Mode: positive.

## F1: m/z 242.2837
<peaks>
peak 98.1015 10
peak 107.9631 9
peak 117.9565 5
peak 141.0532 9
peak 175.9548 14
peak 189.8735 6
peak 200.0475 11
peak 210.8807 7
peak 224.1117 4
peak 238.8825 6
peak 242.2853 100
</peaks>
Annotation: Tentative composition C16H36N+. Observed at 12.9 min.

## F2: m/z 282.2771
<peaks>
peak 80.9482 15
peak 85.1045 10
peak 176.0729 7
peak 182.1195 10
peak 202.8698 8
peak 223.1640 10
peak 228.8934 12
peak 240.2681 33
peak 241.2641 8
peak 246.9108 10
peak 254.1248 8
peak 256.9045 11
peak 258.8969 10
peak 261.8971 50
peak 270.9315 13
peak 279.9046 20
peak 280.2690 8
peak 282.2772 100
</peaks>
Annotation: Tentative composition C18H36NO+. This scan alone may not settle the call. Observed at 13.0 min.

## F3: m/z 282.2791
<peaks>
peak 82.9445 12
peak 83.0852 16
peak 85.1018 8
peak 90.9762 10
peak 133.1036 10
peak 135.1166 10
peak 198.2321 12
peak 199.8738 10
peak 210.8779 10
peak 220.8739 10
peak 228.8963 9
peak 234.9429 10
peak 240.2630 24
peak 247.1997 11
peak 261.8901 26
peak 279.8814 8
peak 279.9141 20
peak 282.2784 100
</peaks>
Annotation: Tentative composition C18H36NO+. Observed at 13.0 min.

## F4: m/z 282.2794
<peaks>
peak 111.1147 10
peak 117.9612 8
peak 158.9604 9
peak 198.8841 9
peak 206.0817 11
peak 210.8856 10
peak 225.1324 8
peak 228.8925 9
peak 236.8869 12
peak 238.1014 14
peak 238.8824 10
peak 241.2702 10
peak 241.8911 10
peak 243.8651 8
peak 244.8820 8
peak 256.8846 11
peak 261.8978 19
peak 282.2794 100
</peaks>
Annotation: Tentative composition C18H36NO+. This scan alone may not settle the call. Observed at 13.0 min.

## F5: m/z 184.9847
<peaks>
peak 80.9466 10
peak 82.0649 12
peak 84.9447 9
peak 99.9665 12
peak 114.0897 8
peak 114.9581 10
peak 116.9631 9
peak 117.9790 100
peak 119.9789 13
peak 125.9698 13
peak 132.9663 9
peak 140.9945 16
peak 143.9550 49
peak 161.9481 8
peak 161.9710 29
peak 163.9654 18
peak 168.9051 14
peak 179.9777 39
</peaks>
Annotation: Likely inorganic or metal-containing ion. (p = 0.80). Observed at 13.0 min.

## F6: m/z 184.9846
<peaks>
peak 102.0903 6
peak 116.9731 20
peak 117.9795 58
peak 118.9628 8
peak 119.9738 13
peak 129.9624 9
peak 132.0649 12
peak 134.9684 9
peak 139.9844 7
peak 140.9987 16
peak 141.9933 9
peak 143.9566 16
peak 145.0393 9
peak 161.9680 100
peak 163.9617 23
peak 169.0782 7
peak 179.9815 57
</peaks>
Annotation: Likely inorganic or metal-containing ion. (p = 0.80). Observed at 13.1 min.

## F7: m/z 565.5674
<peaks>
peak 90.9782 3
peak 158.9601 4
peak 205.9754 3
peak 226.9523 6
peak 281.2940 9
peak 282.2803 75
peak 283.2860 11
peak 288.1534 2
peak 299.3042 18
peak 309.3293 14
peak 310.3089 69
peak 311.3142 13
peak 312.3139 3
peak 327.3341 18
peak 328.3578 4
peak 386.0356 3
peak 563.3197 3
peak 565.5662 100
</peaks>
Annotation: [M+H]+ of C36H72N2O2; probably N-[2-(hexadecanoylamino)ethyl]octadecanamide, CCCCCCCCCCCCCCCCCC(=O)NCCNC(=O)CCCCCCCCCCCCCCC or a near isomer. (p = 0.72). Observed at 13.1 min.
Possible structures for C36H72N2O2 [M+H]+ (probability): N-[2-(hexadecanoylamino)ethyl]octadecanamide, CCCCCCCCCCCCCCCCCC(=O)NCCNC(=O)CCCCCCCCCCCCCCC, p=0.72; other, p=0.28
Fragment ions: 565.5662 C36H73N2O2+ precursor; 328.3578 C21H46NO+; 327.3341 C20H43N2O+; 310.3089 C20H40NO+; 299.3042 C18H39N2O+; 282.2803 C18H36NO+; 281.2940 C18H37N2+

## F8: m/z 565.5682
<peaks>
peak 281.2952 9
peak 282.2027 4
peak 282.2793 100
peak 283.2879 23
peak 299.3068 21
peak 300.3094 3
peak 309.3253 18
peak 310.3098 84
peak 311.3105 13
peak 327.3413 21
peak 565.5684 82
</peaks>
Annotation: [M+H]+ of C36H72N2O2; probably N-[2-(hexadecanoylamino)ethyl]octadecanamide, CCCCCCCCCCCCCCCCCC(=O)NCCNC(=O)CCCCCCCCCCCCCCC or a near isomer. (p = 0.72). Observed at 13.1 min.
Possible structures for C36H72N2O2 [M+H]+ (probability): N-[2-(hexadecanoylamino)ethyl]octadecanamide, CCCCCCCCCCCCCCCCCC(=O)NCCNC(=O)CCCCCCCCCCCCCCC, p=0.72; other, p=0.28
Fragment ions: 565.5684 C36H73N2O2+ precursor; 310.3098 C20H40NO+; 309.3253 C20H41N2+; 299.3068 C18H39N2O+; 282.2793 C18H36NO+; 281.2952 C18H37N2+

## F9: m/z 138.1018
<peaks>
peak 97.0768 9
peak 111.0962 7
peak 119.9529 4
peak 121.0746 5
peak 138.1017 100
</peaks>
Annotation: The ion is C7H12N3+. This scan alone may not settle the call. (p = 0.93). Observed at 13.2 min.
Fragment ions: 138.1017 C7H12N3+ precursor; 121.0746 C7H9N2+ loss of NH3; 97.0768 C5H9N2+ loss of C2H3N

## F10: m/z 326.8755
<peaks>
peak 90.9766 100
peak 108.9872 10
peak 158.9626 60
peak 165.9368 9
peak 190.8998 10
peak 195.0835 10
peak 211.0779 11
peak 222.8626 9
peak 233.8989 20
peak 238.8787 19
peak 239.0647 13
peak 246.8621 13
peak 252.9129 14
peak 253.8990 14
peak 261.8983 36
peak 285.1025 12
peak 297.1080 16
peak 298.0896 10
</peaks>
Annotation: Likely inorganic or metal-containing ion. This scan alone may not settle the call. (p = 0.59). Observed at 13.3 min.

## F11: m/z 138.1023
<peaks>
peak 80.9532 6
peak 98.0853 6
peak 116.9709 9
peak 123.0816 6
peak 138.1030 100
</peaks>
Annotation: Tentative composition C7H12N3+. Observed at 13.3 min.

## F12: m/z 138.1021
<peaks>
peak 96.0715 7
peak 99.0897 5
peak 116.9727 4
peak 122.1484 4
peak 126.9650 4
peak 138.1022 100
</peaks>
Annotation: Tentative composition C7H12N3+. Observed at 13.3 min.

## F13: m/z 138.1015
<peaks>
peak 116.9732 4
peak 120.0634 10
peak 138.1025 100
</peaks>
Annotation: Tentative composition C7H12N3+. Observed at 13.4 min.

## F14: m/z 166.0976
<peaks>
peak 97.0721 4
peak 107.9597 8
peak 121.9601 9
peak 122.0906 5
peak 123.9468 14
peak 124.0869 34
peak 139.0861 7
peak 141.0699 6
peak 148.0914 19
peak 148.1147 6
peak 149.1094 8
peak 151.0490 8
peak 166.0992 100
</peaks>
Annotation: Neutral losses: HCN to 139.0861, C2H2O to 124.0869. No formula scored well. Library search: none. Observed at 13.4 min.

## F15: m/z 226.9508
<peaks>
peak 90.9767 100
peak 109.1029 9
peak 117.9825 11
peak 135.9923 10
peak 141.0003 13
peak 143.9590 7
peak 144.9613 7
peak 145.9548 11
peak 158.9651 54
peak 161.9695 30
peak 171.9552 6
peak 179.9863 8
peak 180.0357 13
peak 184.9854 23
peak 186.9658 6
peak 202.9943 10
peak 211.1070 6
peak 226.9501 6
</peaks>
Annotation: Likely inorganic or metal-containing ion. (p = 0.80). Observed at 13.4 min.

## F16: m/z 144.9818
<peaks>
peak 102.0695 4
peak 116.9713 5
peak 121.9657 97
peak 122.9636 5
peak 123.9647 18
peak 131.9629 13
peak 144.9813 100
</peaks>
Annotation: Likely inorganic or metal-containing ion. (p = 0.80). Observed at 13.5 min.

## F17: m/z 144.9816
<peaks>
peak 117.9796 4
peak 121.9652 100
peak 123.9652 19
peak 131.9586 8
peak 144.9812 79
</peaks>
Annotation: Likely inorganic or metal-containing ion. (p = 0.80). Observed at 13.5 min.

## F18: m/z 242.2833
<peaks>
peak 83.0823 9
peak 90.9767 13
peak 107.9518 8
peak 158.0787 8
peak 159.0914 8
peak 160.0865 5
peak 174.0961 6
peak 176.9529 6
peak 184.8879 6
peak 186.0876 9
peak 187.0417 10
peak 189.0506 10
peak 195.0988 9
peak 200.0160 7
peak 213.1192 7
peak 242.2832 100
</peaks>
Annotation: The ion is C16H36N+. This scan alone may not settle the call. Observed at 13.5 min.

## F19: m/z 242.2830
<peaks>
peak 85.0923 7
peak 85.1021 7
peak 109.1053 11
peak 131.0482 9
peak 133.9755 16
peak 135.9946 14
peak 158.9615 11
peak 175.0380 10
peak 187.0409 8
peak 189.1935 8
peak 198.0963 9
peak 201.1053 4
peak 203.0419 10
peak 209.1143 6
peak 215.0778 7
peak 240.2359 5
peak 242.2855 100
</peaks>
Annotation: The ion is C16H36N+. This scan alone may not settle the call. Observed at 13.5 min.

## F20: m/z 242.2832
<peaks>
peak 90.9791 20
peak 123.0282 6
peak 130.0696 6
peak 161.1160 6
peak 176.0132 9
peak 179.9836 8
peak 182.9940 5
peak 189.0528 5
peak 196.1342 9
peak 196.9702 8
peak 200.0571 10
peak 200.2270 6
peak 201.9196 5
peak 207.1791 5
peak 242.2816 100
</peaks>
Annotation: The ion is C16H36N+. This scan alone may not settle the call. Observed at 13.5 min.

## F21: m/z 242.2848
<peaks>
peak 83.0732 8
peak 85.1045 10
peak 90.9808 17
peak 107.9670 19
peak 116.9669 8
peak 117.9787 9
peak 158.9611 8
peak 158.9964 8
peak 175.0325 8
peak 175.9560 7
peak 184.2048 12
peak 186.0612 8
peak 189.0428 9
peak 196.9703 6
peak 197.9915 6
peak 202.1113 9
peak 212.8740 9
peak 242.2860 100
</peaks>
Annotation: Tentative composition C16H36N+. This scan alone may not settle the call. Observed at 13.6 min.

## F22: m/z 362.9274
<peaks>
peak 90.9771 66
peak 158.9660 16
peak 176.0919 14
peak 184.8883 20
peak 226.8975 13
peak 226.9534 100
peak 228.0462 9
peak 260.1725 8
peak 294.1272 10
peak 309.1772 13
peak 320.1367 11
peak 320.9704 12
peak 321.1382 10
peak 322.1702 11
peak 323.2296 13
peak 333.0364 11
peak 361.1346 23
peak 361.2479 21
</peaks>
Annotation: Likely inorganic or metal-containing ion. This scan alone may not settle the call. (p = 0.78). Observed at 13.6 min.

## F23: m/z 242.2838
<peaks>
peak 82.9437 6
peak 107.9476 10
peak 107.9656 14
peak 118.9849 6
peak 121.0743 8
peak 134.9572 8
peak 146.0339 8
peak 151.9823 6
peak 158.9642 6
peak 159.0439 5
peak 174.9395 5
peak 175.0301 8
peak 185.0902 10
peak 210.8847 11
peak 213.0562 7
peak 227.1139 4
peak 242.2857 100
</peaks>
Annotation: Tentative composition C16H36N+. Observed at 13.6 min.

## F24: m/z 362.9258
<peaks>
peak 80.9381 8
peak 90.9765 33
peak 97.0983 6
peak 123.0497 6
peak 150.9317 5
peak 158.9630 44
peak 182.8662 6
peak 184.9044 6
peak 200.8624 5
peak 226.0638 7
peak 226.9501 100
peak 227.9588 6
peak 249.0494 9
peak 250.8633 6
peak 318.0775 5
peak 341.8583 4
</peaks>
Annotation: Likely inorganic or metal-containing ion. (p = 0.80). Observed at 13.6 min.

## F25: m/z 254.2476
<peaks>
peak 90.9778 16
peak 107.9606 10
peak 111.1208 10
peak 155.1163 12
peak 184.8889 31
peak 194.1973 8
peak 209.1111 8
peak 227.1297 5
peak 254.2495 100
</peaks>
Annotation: Tentative composition C16H32NO+. This scan alone may not settle the call. Observed at 13.7 min.

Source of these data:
Sample origin: Citrus sinensis
Acquired on: maXis 4G
Preparation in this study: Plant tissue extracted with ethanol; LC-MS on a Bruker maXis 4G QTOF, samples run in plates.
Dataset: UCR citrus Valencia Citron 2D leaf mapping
